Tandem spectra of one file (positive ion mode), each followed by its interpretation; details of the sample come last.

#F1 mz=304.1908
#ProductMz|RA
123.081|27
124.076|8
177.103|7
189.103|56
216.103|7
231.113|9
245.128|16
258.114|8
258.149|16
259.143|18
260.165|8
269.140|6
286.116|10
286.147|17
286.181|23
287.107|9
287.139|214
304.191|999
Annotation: Composition C18H26NO3+; not identified further. This scan alone may not settle the call. Eluted at 209 s.

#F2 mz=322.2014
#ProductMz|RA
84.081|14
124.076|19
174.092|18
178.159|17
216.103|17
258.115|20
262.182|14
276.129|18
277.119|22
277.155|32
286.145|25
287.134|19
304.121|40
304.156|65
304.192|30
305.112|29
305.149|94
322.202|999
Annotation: Tentative composition C18H28NO4+. Eluted at 210 s.

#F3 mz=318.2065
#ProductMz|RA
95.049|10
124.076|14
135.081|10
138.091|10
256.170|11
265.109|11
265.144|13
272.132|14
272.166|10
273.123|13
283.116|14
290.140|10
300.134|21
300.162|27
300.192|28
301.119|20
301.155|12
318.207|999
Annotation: Tentative composition C19H28NO3+. Eluted at 212 s.

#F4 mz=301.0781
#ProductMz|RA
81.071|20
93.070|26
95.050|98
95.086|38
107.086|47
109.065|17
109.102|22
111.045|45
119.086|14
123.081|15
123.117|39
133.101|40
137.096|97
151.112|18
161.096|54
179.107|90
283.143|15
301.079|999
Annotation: Fragments with one fitting formula: 137.096 C9H13O+, 123.081 C8H11O+, 111.045 C6H7O2+, 109.065 C7H9O+, 107.086 C8H11+, 95.086 C7H11+, 95.050 C6H7O+, 93.070 C7H9+, 81.071 C6H9+. Eluted at 214 s.

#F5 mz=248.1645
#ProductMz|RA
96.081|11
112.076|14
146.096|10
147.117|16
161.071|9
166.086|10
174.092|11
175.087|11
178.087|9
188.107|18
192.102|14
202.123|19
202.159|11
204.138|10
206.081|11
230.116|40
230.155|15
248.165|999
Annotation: Composition C15H22NO2+; not identified further. Eluted at 214 s.
Fragment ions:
  m/z 96.081 C6H10N+
  m/z 112.076 C6H10NO+
  m/z 146.096 C10H12N+
  m/z 147.117 C11H15+
  m/z 166.086 C9H12NO2+ (C6H10 lost)
  m/z 174.092 C11H12NO+ (C4H10O lost)
  m/z 178.087 C10H12NO2+ (C5H10 lost)
  m/z 188.107 C12H14NO+ (C3H8O lost)
  m/z 192.102 C11H14NO2+ (C4H8 lost)
  m/z 202.123 C13H16NO+ (C2H6O lost)
  m/z 202.159 C14H20N+ (CH2O2 lost)
  m/z 204.138 C13H18NO+ (C2H4O lost)
  m/z 230.155 C15H20NO+ (H2O lost)
  m/z 248.165 precursor
Structure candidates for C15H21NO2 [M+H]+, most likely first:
  9% Meperidine, CCOC(=O)C1(c2ccccc2)CCN(C)CC1
  5% CCOC(=O)C(C#N)=C1CC2CCC1(C)C2(C)C
  86% not listed

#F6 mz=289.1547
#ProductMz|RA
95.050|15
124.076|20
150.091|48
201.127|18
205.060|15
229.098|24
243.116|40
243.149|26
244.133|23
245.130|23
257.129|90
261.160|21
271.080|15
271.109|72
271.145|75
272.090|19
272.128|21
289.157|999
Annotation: Ion C16H21N2O3+, likely [M+H]+ of C16H20N2O3; structure open. Eluted at 215 s.
Fragment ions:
  m/z 95.050 C6H7O+
  m/z 124.076 C7H10NO+
  m/z 150.091 C9H12NO+
  m/z 205.060 C10H9N2O3+ (C6H12 lost)
  m/z 229.098 C13H13N2O2+ (C3H8O lost)
  m/z 244.133 C15H18NO2+ (CH3NO lost)
  m/z 245.130 C14H17N2O2+ (C2H4O lost)
  m/z 257.129 C15H17N2O2+ (CH4O lost)
  m/z 261.160 C15H21N2O2+ (CO lost)
  m/z 271.145 C16H19N2O2+ (H2O lost)
  m/z 272.128 C16H18NO3+ (NH3 lost)
  m/z 289.157 precursor

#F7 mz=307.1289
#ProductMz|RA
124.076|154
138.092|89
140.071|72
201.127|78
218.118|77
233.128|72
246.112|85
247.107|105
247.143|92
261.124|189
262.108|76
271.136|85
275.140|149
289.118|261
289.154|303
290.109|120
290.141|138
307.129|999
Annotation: Tentative composition C15H19N2O5+. Eluted at 216 s.
Fragment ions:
  m/z 124.076 C7H10NO+
  m/z 138.092 C8H12NO+
  m/z 140.071 C7H10NO2+
  m/z 201.127 C14H17O+
  m/z 218.118 C13H16NO2+ (C2H3NO3 lost)
  m/z 261.124 C14H17N2O3+ (CH2O2 lost)
  m/z 262.108 C14H16NO4+ (CH3NO lost)
  m/z 289.118 C15H17N2O4+ (H2O lost)
  m/z 307.129 precursor

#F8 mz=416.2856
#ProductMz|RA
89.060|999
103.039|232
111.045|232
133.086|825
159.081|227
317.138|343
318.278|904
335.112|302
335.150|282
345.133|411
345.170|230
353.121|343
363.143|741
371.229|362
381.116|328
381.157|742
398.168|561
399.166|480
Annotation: Tentative composition C18H42NO9+. This scan alone may not settle the call. Much of the strong signal is not assigned to this ion. Eluted at 217 s.

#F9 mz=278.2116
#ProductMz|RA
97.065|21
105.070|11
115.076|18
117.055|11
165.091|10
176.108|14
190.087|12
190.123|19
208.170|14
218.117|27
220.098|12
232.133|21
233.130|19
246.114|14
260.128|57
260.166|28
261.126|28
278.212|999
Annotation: Tentative composition C17H28NO2+. Eluted at 217 s.

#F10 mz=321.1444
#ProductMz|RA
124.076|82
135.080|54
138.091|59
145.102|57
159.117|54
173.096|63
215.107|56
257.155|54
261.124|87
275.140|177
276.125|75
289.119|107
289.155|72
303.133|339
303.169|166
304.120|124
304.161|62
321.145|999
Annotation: Composition C16H21N2O5+; not identified further. Eluted at 217 s.
Fragment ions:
  m/z 124.076 C7H10NO+
  m/z 135.080 C9H11O+
  m/z 138.091 C8H12NO+
  m/z 145.102 C11H13+
  m/z 159.117 C12H15+
  m/z 173.096 C12H13O+
  m/z 215.107 C14H15O2+
  m/z 261.124 C14H17N2O3+ (C2H4O2 lost)
  m/z 275.140 C15H19N2O3+ (CH2O2 lost)
  m/z 276.125 C15H18NO4+ (CH3NO lost)
  m/z 289.119 C15H17N2O4+ (CH4O lost)
  m/z 321.145 precursor

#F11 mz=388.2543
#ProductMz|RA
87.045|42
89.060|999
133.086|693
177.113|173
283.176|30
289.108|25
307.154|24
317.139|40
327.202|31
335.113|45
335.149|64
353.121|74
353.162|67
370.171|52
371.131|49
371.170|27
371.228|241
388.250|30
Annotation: [M+NH4]+ of C16H34O9, probably Octaethylene glycol, OCCOCCOCCOCCOCCOCCOCCOCCO. Likely class: Organooxygen compounds. Eluted at 217 s.
Fragment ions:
  m/z 87.045 C4H7O2+
  m/z 89.060 C4H9O2+ from *CCOCCO
  m/z 133.086 C6H13O3+ from *CCOCCOCCO
  m/z 177.113 C8H17O4+ from *CCOCCOCCOCCO
  m/z 371.228 C16H35O9+ (NH3 lost)
Structure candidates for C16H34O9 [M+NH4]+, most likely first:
  87% Octaethylene glycol, OCCOCCOCCOCCOCCOCCOCCOCCO
  13% not listed

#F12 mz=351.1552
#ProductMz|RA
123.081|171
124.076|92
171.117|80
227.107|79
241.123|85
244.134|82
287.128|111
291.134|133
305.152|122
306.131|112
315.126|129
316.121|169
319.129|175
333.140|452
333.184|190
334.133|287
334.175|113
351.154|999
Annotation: Composition C17H23N2O6+; not identified further. This scan alone may not settle the call. Eluted at 221 s.
Fragment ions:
  m/z 123.081 C8H11O+
  m/z 124.076 C7H10NO+
  m/z 171.117 C13H15+
  m/z 227.107 C15H15O2+
  m/z 241.123 C16H17O2+
  m/z 244.134 C15H18NO2+
  m/z 291.134 C15H19N2O4+ (C2H4O2 lost)
  m/z 305.152 C16H21N2O4+ (CH2O2 lost)
  m/z 319.129 C16H19N2O5+ (CH4O lost)
  m/z 351.154 precursor

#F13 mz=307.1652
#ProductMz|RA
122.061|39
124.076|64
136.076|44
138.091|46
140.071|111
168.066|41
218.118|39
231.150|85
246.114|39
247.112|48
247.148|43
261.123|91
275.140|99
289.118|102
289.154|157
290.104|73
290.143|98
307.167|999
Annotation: Tentative composition C16H23N2O4+. This scan alone may not settle the call. Eluted at 222 s.
Fragment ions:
  m/z 122.061 C7H8NO+
  m/z 124.076 C7H10NO+
  m/z 136.076 C8H10NO+
  m/z 138.091 C8H12NO+
  m/z 140.071 C7H10NO2+
  m/z 168.066 C8H10NO3+
  m/z 218.118 C13H16NO2+ (C3H7NO2 lost)
  m/z 231.150 C14H19N2O+ (C2H4O3 lost)
  m/z 246.114 C14H16NO3+ (C2H7NO lost)
  m/z 275.140 C15H19N2O3+ (CH4O lost)
  m/z 307.167 precursor

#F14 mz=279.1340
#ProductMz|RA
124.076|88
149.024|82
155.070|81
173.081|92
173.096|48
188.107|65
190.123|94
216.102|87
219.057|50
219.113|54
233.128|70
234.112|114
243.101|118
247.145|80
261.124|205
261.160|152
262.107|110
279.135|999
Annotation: Tentative composition C14H19N2O4+. Eluted at 222 s.
Fragment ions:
  m/z 124.076 C7H10NO+
  m/z 149.024 C8H5O3+
  m/z 155.070 C8H11O3+
  m/z 173.081 C8H13O4+
  m/z 173.096 C12H13O+
  m/z 188.107 C12H14NO+ (C2H5NO3 lost)
  m/z 190.123 C12H16NO+ (C2H3NO3 lost)
  m/z 216.102 C13H14NO2+ (CH5NO2 lost)
  m/z 219.113 C12H15N2O2+ (C2H4O2 lost)
  m/z 233.128 C13H17N2O2+ (CH2O2 lost)
  m/z 234.112 C13H16NO3+ (CH3NO lost)
  m/z 261.124 C14H17N2O3+ (H2O lost)
  m/z 279.135 precursor

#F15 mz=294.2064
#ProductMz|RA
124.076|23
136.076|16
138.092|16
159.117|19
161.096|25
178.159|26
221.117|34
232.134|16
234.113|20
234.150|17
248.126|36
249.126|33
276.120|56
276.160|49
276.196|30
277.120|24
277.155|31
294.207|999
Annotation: Composition C17H28NO3+; not identified further. Eluted at 223 s.

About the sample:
Source given for the study: environmental samples
Mass spectrometer: Q Exactive
This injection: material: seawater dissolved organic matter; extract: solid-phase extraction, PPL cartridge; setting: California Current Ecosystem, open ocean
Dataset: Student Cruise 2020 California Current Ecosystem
Keywords: DOM, Ocean, CCE
MassIVE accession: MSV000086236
